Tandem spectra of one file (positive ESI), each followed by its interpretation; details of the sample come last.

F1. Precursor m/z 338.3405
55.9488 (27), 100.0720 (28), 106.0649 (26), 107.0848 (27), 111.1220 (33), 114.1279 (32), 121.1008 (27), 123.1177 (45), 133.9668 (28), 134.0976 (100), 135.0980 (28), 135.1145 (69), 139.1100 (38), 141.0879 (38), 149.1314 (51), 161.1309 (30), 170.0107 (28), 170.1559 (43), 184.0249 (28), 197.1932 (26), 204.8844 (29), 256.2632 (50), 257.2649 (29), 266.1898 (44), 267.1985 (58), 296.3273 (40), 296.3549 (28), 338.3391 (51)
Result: Best ion formula, uncertain: C22H44NO+. The call may need more than this one scan. It comes off at 7.0 min.

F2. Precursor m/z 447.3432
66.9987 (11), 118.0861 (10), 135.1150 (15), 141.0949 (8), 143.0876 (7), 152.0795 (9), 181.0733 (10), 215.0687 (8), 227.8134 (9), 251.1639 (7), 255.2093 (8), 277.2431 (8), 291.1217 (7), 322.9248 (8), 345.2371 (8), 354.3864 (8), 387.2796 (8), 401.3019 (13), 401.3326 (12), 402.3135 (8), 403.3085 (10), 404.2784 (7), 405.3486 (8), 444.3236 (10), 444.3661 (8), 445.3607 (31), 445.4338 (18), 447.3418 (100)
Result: Precursor loses C2H6O to 401.3019. By mass alone: 118.0861 C5H12NO2+. It comes off at 6.8 min.

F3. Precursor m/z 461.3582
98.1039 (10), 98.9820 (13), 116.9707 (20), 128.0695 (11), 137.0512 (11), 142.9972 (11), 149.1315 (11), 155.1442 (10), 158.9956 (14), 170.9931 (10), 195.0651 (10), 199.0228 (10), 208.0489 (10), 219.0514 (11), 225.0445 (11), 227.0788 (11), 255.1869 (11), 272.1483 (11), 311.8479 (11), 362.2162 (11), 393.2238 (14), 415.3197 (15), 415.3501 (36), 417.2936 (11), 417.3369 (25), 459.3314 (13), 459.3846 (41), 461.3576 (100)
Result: Precursor loses CH2O2 to 415.3501, C2H6O to 415.3197. By mass alone: 142.9972 C5H3O5+. It comes off at 6.9 min.

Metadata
Acquired on: maXis
Run type: blank
Study: Cave Bacteria Metabolic Profiling
MassIVE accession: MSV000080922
